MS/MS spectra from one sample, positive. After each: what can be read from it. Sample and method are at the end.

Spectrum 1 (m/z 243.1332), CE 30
Strong	197.128 [C10H17N2O2+ loss of CH2O2], 86.097 [C5H12N+], 132.102 [C6H14NO2+], 84.045 [C4H6NO+], 129.066 [C5H9N2O2+]
Medium	97.065 [C6H9O+]
Weak	69.071 [C5H9+], 123.080 [C8H11O+], 57.071 [C4H9+], 229.930, 58.066 [C3H8N+], 167.070 [C9H11O3+ loss of C2H8N2O], 121.102 [C9H13+], 81.071 [C6H9+], 179.106, 109.101 [C8H13+], 111.046, 189.092, 137.096 [C9H13O+], 95.086 [C7H11+], 100.927, 162.900, 217.255, 115.076 [C6H11O2+], 91.018, 165.165, 54.057
Which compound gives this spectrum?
Likely formula C11H18N2O4 ([M+H]+, ion C11H19N2O4+). Class: Carboxylic acids and derivatives. Retention 6.9 min.
Chance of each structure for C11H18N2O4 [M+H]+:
3-(5-butan-2-yl-3,6-dioxopiperazin-2-yl)propanoic acid, CCC(C)C1NC(=O)C(CCC(=O)O)NC1=O, p=4%
PyroglutamylIsoleucine, CCC(C)C(NC(=O)C1CCC(=O)N1)C(=O)O, p=4%
Pyroglutamylleucine, CC(C)CC(NC(=O)C1CCC(=O)N1)C(=O)O, p=4%
none of these, p=88%

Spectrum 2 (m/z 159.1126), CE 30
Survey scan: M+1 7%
Strong	72.045 [C3H6NO+ loss of C4H9NO], 114.055 [C5H8NO2+ loss of C2H7N]
Medium	159.112 [C7H15N2O2+ precursor]
Weak	72.938, 102.091 [C5H12NO+ loss of C2H3NO], 70.029, 90.948, 131.974, 113.061, 81.071, 127.980, 141.959, 145.990, 130.966, 95.086, 106.032, 99.044, 71.050, 144.997, 97.970, 56.943, 141.091, 126.927, 115.059, 128.951, 57.071
What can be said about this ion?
[M+H]+ of C7H14N2O2; best candidate, uncertain: N,N-dimethylmorpholine-4-carboxamide, CN(C)C(=O)N1CCOCC1. Retention 7.0 min.
Chance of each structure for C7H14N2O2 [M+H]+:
N,N-dimethylmorpholine-4-carboxamide, CN(C)C(=O)N1CCOCC1, p=55%
none of these, p=45%

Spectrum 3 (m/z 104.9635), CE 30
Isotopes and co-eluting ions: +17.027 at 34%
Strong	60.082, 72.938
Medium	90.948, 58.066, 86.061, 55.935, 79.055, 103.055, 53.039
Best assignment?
Probably not a sample metabolite as such: iron adduct ion, FeCH5O2+. Retention 7.0 min.

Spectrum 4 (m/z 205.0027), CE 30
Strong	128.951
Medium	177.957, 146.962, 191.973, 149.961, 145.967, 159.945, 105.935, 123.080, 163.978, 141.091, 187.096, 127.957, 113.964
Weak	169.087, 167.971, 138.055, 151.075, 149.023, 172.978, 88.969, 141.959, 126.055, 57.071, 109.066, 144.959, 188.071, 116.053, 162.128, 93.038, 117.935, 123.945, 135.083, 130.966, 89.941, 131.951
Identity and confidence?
Reads as inorganic or metal-containing ion. Retention 7.0 min.

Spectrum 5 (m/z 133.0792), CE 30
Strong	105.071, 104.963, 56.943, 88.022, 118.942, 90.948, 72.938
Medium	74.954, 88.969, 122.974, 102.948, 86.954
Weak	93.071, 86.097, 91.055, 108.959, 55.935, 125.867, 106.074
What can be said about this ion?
Best ion formula, uncertain: C5H13N2S+. Much of the strong signal is not assigned to this ion. Retention 7.0 min.

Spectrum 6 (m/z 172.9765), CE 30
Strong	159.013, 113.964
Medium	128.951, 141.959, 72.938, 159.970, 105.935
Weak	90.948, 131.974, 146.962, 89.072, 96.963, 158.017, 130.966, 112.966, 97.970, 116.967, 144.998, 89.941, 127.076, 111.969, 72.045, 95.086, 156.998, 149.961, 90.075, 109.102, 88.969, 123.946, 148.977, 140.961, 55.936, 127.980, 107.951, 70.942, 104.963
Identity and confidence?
Reads as inorganic or metal-containing ion. Retention 7.0 min.

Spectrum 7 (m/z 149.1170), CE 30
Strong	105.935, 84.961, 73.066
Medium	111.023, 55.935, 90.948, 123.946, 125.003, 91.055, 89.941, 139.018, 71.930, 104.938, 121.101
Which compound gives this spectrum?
Likely formula C7H16O3 ([M+H]+, ion C7H17O3+). Much of the strong signal is not assigned to this ion. The spectrum may be mixed. Retention 7.1 min.

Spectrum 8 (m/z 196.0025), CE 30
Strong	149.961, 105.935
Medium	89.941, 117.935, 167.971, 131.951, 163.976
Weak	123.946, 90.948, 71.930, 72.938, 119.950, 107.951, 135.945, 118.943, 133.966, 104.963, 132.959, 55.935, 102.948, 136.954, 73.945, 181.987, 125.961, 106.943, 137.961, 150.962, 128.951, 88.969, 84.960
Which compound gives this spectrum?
Reads as inorganic or metal-containing ion. Retention 7.1 min.

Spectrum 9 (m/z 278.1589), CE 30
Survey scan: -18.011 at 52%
Strong	115.075 [C6H11O2+], 97.065 [C6H9O+], 149.023 [C8H5O3+]
Medium	208.882, 117.055 [C5H9O3+], 236.879, 226.895, 235.169, 264.871, 254.888, 232.925, 261.186, 123.080 [C8H11O+], 125.060 [C7H9O2+], 101.060 [C5H9O2+], 197.118 [C11H17O3+ loss of CH7NO3], 57.071 [C4H9+], 169.087 [C9H13O3+], 183.103 [C10H15O3+ loss of C2H9NO3], 109.101 [C8H13+], 236.171, 73.065 [C4H9O+], 95.086 [C7H11+], 155.106
What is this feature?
Likely formula C12H20O6 ([M+NH4]+, ion C12H24NO6+). A better scan would help confirm this. Retention 7.1 min.

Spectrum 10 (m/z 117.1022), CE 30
Strong	84.960, 72.045 [C3H6NO+ loss of C2H7N]
Medium	88.076 [C4H10NO+ loss of CH3N], 70.066 [C4H8N+ loss of CH5NO]
Weak	86.097, 58.066 [C3H8N+ loss of C2H5NO], 117.103 [C5H13N2O+ precursor], 102.970, 71.086, 84.045
Best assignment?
Likely formula C5H12N2O ([M+H]+, ion C5H13N2O+). The spectrum may be mixed. Retention 7.1 min.
Chance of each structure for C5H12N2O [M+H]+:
Tetramethylurea, CN(C)C(=O)N(C)C, p=38%
none of these, p=62%

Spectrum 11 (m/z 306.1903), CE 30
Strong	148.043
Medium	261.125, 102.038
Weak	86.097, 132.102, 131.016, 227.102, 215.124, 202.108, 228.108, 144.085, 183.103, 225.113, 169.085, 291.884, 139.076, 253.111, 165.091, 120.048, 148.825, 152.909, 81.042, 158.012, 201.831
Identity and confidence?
Composition C14H28NO6+; not identified further. A better scan would help confirm this. Much of the strong signal is not assigned to this ion. Retention 7.2 min.

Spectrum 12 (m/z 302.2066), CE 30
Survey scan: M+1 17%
Strong	86.097 [C5H12N+], 157.133 [C8H17N2O+]
Medium	189.124 [C8H17N2O3+], 185.128 [C9H17N2O2+], 57.071 [C4H9+]
Weak	118.087 [C5H12NO2+], 71.086 [C5H11+], 85.102 [C6H13+], 75.027, 117.074, 267.122, 72.082, 95.017, 93.037, 61.011, 77.006, 71.881, 197.128, 87.100, 84.045, 58.066, 256.845, 207.102, 143.117, 221.117, 69.071, 70.066, 83.086, 105.074
What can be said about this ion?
Tentatively Ala-Ile-Val, CCC(C)C(NC(=O)C(C)N)C(=O)NC(C(=O)O)C(C)C or a related isomer (C14H27N3O4, [M+H]+). Retention 7.2 min.
Chance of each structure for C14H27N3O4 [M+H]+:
Ala-Ile-Val, CCC(C)C(NC(=O)C(C)N)C(=O)NC(C(=O)O)C(C)C, p=55%
Ala-Leu-Val, CC(C)CC(NC(=O)C(C)N)C(=O)NC(C(=O)O)C(C)C, p=6%
none of these, p=39%

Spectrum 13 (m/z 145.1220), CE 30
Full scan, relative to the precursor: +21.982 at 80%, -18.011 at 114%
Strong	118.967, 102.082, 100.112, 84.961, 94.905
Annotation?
Likely formula C8H16O2 ([M+H]+, ion C8H17O2+). Much of the strong signal is not assigned to this ion. Retention 7.2 min.

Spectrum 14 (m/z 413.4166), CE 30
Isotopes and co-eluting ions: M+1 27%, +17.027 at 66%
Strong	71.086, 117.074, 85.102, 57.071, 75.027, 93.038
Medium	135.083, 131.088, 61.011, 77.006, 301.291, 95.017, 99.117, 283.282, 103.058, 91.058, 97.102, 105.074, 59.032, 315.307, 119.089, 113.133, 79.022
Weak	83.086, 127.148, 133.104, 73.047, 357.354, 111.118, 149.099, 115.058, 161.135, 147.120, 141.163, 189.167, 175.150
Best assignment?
Low-mass fragments fit 127.148 C9H19+, 113.133 C8H17+, 99.117 C7H15+, 97.102 C7H13+, 85.102 C6H13+, 83.086 C6H11+, 71.086 C5H11+. No confident formula. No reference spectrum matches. Retention 7.2 min.

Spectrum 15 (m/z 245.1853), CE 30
Strong	86.097 [C5H12N+]
Weak	132.102 [C6H14NO2+], 87.100, 199.180, 245.186 [C12H25N2O3+ precursor], 169.087
Best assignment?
Tentatively H-Leu-Ile-OH, CCC(C)C(NC(=O)C(N)CC(C)C)C(=O)O or a related isomer (C12H24N2O3, [M+H]+). Class: Carboxylic acids and derivatives. Retention 7.2 min.
Chance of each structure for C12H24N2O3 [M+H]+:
Isoleucylisoleucine, CCC(C)C(N)C(=O)NC(C(=O)O)C(C)CC, p=6%
Leucylleucine, CC(C)CC(N)C(=O)NC(CC(C)C)C(=O)O, p=5%
H-Leu-Ile-OH, CCC(C)C(NC(=O)C(N)CC(C)C)C(=O)O, p=5%
H-Ile-Leu-OH, CCC(C)C(N)C(=O)NC(CC(C)C)C(=O)O, p=4%
none of these, p=80%

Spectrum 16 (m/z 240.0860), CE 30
Strong	148.039 [C8H6NO2+ loss of C3H8O3], 57.034 [C3H5O+], 93.055 [C3H9O3+], 75.045 [C3H7O2+], 166.050 [C8H8NO3+ loss of C3H6O2]
Medium	163.075 [C10H11O2+ loss of CH3NO3], 105.034 [C7H5O+], 89.061 [C4H9O2+], 120.045 [C7H6NO+], 123.082 [C8H11O+], 95.086 [C7H11+], 138.055 [C7H8NO2+], 59.050 [C3H7O+], 81.071 [C6H9+], 58.066 [C3H8N+], 139.076 [C8H11O2+], 122.060 [C7H8NO+], 205.120, 181.087 [C10H13O3+ loss of CHNO2], 133.087, 109.103 [C8H13+], 184.053, 103.039 [C4H7O3+], 111.081 [C7H11O+]
Weak	63.937, 119.913, 70.946, 60.062
What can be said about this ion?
Likely formula C11H13NO5 ([M+H]+, ion C11H14NO5+). Retention 7.2 min.

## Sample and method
Organism or sample type: Homo sapiens
Mass spectrometer: Agilent 6545 QTOF
Extract: 80% methanol
Strain: MDA-MB-231
Material: breast cancer cells
Genotype: KDM2B knockdown (shKDM2B)
This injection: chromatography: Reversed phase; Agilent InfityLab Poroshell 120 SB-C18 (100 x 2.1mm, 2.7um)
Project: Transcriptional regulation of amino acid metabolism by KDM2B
